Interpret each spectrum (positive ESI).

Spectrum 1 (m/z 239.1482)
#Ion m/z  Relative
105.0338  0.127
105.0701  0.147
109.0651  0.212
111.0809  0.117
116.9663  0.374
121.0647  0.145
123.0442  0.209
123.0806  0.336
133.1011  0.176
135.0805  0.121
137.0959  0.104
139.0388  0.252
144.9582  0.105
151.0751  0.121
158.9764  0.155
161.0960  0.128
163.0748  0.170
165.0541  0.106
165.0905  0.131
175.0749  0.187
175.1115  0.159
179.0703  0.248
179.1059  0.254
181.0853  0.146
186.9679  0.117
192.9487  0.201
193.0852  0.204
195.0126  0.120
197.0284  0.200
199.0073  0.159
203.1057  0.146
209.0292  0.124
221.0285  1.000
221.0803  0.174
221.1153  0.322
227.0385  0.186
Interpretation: Small ions: 133.1011 C10H13+, 123.0806 C8H11O+, 111.0809 C7H11O+, 109.0651 C7H9O+, 105.0701 C8H9+. No formula scored well. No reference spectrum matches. Retention 35 s.

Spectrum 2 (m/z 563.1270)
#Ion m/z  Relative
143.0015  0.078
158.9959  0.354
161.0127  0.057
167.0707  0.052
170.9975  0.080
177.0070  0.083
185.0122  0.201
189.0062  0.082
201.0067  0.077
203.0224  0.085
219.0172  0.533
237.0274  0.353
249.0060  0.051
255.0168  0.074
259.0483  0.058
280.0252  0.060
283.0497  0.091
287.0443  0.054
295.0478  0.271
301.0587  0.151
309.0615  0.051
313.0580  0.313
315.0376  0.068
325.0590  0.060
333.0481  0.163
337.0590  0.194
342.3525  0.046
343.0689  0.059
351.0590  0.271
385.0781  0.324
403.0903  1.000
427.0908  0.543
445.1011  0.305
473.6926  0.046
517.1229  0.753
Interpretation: No formula scored well. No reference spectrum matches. Retention 88 s.

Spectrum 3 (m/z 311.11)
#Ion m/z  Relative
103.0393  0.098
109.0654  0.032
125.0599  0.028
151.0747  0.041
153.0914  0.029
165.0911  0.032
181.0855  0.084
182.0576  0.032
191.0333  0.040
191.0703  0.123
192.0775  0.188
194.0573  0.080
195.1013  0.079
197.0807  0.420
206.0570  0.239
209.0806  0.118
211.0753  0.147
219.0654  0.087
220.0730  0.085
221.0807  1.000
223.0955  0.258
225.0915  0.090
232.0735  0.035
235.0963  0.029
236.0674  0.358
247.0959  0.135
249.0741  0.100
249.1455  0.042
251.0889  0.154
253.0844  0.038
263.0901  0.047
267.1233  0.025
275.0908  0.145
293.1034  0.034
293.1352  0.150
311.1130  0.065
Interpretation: Small ions: 103.0393 C4H7O3+. No formula scored well. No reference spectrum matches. Retention 89 s.

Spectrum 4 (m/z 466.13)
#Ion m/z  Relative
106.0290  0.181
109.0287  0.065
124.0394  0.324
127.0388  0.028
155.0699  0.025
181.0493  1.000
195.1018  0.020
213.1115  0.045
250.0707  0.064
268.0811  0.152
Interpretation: Small ions: 124.0394 C6H6NO2+, 109.0287 C6H5O2+. No formula scored well. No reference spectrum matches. Retention 117 s.

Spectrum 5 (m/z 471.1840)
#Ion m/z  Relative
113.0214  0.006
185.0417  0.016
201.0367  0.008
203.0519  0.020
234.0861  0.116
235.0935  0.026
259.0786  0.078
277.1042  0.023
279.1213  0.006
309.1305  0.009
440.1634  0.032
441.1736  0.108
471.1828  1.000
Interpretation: No formula scored well. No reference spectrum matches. Retention 121 s.

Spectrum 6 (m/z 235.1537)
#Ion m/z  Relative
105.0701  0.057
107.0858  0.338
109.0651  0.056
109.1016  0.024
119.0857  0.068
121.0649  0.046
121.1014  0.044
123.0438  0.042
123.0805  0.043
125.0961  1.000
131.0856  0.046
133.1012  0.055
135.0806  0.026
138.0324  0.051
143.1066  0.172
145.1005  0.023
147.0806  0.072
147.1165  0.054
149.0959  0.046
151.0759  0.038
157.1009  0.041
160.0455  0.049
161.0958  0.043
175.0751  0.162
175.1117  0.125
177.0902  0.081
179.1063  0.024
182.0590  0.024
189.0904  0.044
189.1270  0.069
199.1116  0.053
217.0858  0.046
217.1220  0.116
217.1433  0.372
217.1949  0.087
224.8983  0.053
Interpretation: Small ions: 107.0858 C8H11+. No formula scored well. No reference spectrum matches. Retention 137 s.

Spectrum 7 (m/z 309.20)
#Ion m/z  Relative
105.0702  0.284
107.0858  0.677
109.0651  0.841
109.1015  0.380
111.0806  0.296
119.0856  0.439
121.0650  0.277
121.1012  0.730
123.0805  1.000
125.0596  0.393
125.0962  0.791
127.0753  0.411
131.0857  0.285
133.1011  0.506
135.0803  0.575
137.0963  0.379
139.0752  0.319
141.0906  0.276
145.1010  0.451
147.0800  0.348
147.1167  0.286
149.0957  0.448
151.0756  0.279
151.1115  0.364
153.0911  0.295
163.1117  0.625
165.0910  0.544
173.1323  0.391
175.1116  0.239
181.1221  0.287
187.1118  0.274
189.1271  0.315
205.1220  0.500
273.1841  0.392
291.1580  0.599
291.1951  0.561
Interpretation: Small ions: 173.1323 C13H17+, 147.1167 C11H15+, 145.1010 C11H13+, 137.0963 C9H13O+, 133.1011 C10H13+, 131.0857 C10H11+, 125.0962 C8H13O+, 123.0805 C8H11O+, 121.0650 C8H9O+, 119.0856 C9H11+, 111.0806 C7H11O+, 109.1015 C8H13+, 109.0651 C7H9O+, 107.0858 C8H11+, 105.0702 C8H9+. No formula scored well. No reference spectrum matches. Retention 170 s.

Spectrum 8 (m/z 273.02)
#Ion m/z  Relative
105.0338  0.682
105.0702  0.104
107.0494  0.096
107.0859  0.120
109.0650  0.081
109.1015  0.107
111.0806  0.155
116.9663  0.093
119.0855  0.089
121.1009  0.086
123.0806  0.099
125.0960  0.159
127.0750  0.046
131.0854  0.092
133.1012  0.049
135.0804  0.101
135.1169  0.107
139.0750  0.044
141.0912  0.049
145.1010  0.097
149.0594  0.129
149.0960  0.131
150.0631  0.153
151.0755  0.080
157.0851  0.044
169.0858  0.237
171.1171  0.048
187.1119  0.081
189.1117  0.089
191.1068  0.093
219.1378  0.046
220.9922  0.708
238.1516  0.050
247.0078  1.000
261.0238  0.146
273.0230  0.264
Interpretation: No formula scored well. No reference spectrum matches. Retention 173 s.

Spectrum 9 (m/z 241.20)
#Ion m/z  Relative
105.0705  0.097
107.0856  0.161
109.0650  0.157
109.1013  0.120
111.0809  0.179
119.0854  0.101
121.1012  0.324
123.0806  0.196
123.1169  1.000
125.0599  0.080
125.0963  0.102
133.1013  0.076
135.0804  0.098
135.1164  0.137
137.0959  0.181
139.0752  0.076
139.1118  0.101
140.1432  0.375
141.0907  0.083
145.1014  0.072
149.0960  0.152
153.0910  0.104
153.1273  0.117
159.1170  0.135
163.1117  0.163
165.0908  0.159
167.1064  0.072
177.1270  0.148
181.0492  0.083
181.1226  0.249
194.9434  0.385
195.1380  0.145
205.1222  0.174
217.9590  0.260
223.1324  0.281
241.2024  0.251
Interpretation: Small ions: 123.1169 C9H15+, 109.1013 C8H13+. No formula scored well. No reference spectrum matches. Retention 191 s.

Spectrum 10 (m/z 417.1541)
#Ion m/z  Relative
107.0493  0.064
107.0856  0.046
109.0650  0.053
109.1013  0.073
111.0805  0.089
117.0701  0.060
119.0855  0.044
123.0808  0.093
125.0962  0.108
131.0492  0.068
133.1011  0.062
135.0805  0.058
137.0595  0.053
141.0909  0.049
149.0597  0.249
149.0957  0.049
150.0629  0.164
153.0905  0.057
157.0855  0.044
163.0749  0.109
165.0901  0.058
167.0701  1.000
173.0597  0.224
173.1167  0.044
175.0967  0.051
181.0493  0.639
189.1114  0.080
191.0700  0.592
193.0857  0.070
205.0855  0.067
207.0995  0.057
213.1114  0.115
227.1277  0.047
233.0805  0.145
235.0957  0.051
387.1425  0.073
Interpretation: Small ions: 133.1011 C10H13+, 125.0962 C8H13O+, 123.0808 C8H11O+, 117.0701 C9H9+, 109.1013 C8H13+, 109.0650 C7H9O+, 107.0493 C7H7O+. No formula scored well. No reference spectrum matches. Retention 206 s.

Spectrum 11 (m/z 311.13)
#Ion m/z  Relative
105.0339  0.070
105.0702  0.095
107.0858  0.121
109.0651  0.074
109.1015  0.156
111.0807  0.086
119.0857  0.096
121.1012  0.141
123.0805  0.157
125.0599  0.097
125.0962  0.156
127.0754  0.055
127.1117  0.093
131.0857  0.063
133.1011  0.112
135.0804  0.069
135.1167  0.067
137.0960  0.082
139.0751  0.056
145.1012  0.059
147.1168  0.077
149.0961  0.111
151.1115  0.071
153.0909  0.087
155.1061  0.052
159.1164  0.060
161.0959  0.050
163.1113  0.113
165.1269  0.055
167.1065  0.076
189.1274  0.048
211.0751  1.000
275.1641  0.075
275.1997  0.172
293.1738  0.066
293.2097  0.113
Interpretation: Small ions: 159.1164 C12H15+, 147.1168 C11H15+, 145.1012 C11H13+, 135.1167 C10H15+, 133.1011 C10H13+, 131.0857 C10H11+, 125.0962 C8H13O+, 125.0599 C7H9O2+, 119.0857 C9H11+, 111.0807 C7H11O+, 109.1015 C8H13+, 109.0651 C7H9O+, 107.0858 C8H11+, 105.0702 C8H9+. No formula scored well. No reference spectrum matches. Retention 210 s.

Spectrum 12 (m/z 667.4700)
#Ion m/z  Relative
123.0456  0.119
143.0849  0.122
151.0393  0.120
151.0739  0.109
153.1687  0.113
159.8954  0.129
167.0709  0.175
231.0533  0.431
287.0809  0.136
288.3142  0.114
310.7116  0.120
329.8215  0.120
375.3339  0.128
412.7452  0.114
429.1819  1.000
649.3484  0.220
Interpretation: Small ions: 167.0709 C9H11O3+, 143.0849 C11H11+. No formula scored well. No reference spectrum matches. Retention 212 s.

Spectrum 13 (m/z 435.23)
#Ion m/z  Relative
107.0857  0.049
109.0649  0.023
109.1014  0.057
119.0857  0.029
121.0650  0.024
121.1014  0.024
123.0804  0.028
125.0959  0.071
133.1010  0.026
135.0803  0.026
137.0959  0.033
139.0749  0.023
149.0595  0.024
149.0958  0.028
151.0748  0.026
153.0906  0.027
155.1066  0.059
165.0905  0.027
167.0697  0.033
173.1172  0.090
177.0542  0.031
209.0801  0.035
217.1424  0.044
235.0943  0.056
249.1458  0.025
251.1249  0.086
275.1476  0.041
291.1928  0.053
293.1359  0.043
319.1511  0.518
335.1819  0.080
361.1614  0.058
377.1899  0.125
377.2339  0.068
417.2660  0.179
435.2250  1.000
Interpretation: Small ions: 133.1010 C10H13+, 119.0857 C9H11+, 109.1014 C8H13+, 107.0857 C8H11+. No formula scored well. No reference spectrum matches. Retention 221 s.

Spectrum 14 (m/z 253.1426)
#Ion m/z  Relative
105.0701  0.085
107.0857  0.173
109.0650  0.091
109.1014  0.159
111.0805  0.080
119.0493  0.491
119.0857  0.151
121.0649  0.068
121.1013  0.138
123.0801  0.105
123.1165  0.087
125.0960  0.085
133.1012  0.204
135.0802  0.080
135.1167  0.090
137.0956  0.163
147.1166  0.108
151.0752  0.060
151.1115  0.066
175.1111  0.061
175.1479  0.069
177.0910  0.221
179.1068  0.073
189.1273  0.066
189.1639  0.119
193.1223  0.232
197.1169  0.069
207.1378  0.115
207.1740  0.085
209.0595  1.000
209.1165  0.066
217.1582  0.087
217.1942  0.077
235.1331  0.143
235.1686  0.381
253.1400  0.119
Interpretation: Small ions: 147.1166 C11H15+, 135.1167 C10H15+, 133.1012 C10H13+, 123.1165 C9H15+, 121.0649 C8H9O+, 119.0857 C9H11+, 111.0805 C7H11O+, 109.1014 C8H13+, 109.0650 C7H9O+, 107.0857 C8H11+, 105.0701 C8H9+. No formula scored well. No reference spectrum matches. Retention 234 s.

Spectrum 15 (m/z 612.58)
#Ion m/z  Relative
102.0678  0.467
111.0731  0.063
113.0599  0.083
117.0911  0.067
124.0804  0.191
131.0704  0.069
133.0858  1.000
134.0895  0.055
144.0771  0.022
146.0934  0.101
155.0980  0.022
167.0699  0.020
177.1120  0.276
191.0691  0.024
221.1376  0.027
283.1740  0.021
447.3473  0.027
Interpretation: Small ions: 131.0704 C6H11O3+, 117.0911 C6H13O2+, 113.0599 C6H9O2+. No formula scored well. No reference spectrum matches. Retention 238 s.

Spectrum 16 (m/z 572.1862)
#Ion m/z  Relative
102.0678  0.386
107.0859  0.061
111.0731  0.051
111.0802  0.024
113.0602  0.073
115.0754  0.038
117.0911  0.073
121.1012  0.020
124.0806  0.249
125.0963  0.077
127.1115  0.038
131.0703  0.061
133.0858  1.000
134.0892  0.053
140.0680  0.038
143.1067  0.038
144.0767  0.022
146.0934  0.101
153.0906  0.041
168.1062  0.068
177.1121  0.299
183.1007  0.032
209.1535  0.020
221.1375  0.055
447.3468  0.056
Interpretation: Small ions: 125.0963 C8H13O+, 117.0911 C6H13O2+, 113.0602 C6H9O2+, 107.0859 C8H11+. No formula scored well. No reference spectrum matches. Retention 240 s.

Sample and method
The study covers: Homo sapiens, Felis catus
Instrument: qExactive
Sample: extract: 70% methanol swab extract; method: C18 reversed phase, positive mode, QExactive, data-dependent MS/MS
Data set: Fermentation Festival Samples GNPS
Tags: Fermentation
Accession: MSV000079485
